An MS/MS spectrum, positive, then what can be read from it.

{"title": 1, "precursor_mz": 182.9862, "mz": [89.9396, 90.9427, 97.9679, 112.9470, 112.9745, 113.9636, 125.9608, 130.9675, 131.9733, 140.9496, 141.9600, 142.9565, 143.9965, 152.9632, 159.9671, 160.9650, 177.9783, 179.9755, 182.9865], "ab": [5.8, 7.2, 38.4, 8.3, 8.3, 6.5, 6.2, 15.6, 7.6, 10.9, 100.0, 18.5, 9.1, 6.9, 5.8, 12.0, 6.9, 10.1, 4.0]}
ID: Reads as inorganic or metal-containing ion. Estimated probability 0.80. RT 0.3 min.

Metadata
Organism or sample type: Citrus sinensis
MS platform: maXis 4G
Extract: ethanol
Material: leaf
Strain: Valencia orange
Study: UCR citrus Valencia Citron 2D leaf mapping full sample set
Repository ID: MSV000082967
